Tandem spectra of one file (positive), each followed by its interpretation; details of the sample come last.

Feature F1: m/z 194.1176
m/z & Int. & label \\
58.066 & 17 & C3H8N+ loss of C8H8O2 \\
59.074 & 1 &  \\
84.960 & 2 &  \\
107.049 & 4 & C7H7O+ loss of C4H9NO \\
135.044 & 53 & C8H7O2+ loss of C3H9N \\
136.047 & 3 &  \\
159.974 & 1 &  \\
164.955 & 1 &  \\
187.963 & 1 &  \\
194.118 & 100 & C11H16NO2+ precursor \\
Annotation: Tentatively (4-carboxyphenyl)methyl-trimethylazanium, C[N+](C)(C)Cc1ccc(C(=O)O)cc1 (C11H16NO2, [M]+). Retention 3 s.
Chance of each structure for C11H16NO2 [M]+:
(4-carboxyphenyl)methyl-trimethylazanium, C[N+](C)(C)Cc1ccc(C(=O)O)cc1: 0.57
(3-carboxyphenyl)methyl-trimethylazanium, C[N+](C)(C)Cc1cccc(C(=O)O)c1: 0.06
other: 0.37

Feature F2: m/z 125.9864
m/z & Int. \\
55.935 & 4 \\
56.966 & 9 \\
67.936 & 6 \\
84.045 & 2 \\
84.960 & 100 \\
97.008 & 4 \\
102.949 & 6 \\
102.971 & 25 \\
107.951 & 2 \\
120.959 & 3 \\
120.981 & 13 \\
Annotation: Reads as calcium adduct ion (CaC3H4NO2+). Retention 3 s.

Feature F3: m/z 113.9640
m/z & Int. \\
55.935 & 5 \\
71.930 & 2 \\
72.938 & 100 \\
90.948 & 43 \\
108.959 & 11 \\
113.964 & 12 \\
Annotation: Reads as iron adduct ion (FeC2H4NO+). Retention 6 s.

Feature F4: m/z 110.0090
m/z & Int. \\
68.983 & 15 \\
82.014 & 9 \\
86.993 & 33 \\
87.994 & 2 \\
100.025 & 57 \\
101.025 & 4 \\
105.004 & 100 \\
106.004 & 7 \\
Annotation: Reads as magnesium adduct ion (MgC3H4NO2+). Retention 14 s.

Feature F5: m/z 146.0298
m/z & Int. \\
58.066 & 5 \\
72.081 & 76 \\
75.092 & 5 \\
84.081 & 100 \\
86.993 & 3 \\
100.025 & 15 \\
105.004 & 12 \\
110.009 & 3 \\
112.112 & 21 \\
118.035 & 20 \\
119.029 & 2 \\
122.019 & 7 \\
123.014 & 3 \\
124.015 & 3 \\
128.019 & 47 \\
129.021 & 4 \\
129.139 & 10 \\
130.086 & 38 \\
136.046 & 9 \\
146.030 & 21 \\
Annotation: Reads as magnesium adduct ion (MgC3H8NO4+). Retention 14 s.

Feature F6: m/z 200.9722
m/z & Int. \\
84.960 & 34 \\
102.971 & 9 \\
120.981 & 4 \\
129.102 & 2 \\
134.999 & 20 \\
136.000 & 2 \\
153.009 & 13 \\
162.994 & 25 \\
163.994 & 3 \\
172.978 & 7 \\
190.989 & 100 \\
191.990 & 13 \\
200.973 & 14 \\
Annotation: Reads as calcium adduct ion (CaC8H3NO3+). Retention 14 s.

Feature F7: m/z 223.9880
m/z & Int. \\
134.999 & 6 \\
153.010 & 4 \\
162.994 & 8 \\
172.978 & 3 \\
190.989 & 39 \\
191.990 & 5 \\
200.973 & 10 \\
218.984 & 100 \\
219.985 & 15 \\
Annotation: Reads as metal adduct ion. Retention 15 s.

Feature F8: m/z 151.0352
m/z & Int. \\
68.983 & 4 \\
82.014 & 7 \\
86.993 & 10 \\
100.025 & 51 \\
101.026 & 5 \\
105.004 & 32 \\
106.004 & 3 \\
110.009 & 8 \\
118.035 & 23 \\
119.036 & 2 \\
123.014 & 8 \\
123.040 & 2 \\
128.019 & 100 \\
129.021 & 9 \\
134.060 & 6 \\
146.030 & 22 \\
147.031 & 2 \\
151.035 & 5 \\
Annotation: Reads as magnesium adduct ion (MgC5H7N2O2+). Retention 15 s.

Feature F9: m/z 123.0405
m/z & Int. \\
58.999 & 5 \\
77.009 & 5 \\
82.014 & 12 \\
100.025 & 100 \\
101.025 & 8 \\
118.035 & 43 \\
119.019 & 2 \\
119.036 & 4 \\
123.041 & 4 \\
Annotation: Reads as magnesium adduct ion (MgC4H7N2O+). Retention 15 s.

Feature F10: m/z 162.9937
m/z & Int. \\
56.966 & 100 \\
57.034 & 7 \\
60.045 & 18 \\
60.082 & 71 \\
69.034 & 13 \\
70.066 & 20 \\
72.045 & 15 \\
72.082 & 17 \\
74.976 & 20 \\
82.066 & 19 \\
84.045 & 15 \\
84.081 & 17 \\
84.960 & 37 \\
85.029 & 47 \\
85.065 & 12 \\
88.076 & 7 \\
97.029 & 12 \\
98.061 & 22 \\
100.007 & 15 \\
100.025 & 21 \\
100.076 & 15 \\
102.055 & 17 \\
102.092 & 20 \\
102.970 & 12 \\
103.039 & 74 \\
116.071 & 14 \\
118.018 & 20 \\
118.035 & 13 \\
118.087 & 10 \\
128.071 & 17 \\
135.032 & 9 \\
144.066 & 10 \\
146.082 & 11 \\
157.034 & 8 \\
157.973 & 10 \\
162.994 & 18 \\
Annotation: Low-mass fragments fit 85.029 C4H5O2+. Retention 15 s.

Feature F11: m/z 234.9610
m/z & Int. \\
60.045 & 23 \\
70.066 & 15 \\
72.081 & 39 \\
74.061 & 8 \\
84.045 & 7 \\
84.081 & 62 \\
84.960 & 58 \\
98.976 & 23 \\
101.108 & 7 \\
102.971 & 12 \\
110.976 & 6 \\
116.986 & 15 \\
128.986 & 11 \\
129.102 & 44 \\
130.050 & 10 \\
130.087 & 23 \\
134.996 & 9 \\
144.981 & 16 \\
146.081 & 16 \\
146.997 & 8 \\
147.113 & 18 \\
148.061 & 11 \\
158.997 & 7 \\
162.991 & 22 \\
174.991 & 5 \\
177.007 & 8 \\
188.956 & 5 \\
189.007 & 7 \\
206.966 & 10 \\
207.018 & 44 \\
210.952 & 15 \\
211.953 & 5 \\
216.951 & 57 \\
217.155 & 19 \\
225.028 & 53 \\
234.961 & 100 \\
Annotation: Reads as inorganic or metal-containing ion. A better scan would help confirm this. Retention 15 s.

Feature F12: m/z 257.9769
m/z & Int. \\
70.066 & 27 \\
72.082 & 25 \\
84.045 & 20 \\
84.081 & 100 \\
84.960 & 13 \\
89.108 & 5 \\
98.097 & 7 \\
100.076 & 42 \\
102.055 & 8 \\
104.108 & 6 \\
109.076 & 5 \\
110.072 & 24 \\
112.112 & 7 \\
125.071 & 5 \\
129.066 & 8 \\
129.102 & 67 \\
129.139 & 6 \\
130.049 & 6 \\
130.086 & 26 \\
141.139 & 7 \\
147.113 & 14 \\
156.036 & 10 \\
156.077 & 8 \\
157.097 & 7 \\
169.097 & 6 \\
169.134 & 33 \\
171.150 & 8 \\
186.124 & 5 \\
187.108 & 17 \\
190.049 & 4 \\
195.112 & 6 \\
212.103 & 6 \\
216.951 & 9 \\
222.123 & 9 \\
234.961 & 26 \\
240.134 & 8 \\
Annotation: Reads as inorganic or metal-containing ion. A better scan would help confirm this. Retention 16 s.

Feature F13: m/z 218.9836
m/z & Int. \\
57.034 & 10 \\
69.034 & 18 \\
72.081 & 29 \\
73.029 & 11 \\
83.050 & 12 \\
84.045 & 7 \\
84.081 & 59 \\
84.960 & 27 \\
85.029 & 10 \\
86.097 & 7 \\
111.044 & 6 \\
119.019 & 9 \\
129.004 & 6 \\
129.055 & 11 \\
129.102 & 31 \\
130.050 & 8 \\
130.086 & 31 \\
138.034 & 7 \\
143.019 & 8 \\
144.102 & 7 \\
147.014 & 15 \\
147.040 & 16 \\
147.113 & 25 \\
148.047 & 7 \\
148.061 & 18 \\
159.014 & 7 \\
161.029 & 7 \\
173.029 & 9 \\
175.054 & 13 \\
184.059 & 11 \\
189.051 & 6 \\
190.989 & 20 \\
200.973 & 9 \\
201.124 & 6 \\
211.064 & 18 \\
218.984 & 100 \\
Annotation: Reads as inorganic or metal-containing ion. A better scan would help confirm this. Retention 16 s.

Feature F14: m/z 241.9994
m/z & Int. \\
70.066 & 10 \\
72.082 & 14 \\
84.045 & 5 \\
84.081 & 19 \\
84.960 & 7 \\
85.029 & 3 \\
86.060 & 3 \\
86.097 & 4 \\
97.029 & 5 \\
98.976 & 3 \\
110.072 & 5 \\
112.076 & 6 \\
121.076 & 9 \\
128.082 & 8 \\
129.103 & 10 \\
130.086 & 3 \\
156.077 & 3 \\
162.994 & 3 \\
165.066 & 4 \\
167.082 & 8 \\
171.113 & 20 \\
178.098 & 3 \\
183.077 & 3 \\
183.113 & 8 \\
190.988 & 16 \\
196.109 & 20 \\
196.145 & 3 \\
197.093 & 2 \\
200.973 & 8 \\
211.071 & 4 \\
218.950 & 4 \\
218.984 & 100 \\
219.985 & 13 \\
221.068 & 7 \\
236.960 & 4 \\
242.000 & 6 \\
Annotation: Reads as inorganic or metal-containing ion. A better scan would help confirm this. Retention 16 s.

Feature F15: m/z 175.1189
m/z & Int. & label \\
60.056 & 70 &  \\
70.066 & 100 & C4H8N+ loss of C2H7N3O2 \\
71.069 & 3 &  \\
72.081 & 8 & C4H10N+ loss of C2H5N3O2 \\
103.032 & 3 &  \\
112.076 & 4 &  \\
112.087 & 9 & C5H10N3+ loss of CH5NO2 \\
115.087 & 3 &  \\
116.071 & 63 & C5H10NO2+ loss of CH5N3 \\
117.074 & 2 &  \\
130.098 & 24 & C5H12N3O+ loss of CH3NO \\
132.021 & 6 &  \\
139.042 & 3 &  \\
140.107 & 2 &  \\
157.108 & 4 &  \\
158.092 & 20 & C6H12N3O2+ loss of NH3 \\
166.047 & 4 &  \\
175.119 & 66 & C6H15N4O2+ precursor \\
Annotation: Tentatively Arginine, NC(N)=NCCCC(N)C(=O)O (C6H14N4O2, [M+H]+). Retention 16 s.
Chance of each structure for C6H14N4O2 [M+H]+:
Arginine, NC(N)=NCCCC(N)C(=O)O: 0.69
other: 0.31

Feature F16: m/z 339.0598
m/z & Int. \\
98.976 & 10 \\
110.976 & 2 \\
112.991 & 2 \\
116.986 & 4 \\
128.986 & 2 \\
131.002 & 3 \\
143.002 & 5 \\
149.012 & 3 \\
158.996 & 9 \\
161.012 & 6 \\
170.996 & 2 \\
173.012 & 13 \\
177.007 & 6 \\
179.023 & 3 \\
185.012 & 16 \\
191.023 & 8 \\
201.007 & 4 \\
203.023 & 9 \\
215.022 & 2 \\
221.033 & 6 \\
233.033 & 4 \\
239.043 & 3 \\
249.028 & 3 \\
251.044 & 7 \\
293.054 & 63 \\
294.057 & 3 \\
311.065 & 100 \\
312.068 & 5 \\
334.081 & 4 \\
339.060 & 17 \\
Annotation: Reads as metal adduct ion. Retention 17 s.

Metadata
Sample origin: Rattus norvegicus
Instrument: Q Exactive
Study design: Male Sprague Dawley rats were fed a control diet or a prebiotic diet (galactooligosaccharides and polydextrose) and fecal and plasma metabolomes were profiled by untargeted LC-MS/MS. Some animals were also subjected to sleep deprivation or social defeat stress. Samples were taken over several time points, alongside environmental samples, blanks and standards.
Sample: material: feces; latitude and longitude as deposited: 42.06 N, 87.67 W; time: time point 4; extract: methanol-water methanol-water (1:1); sleep: sleep deprivation; strain: Sprague Dawley; method: C18 reverse phase, positive mode, Q Exactive; treatment: prebiotic diet (GOS and polydextrose)
Title: ONR Primary - Stool and Plasma
MassIVE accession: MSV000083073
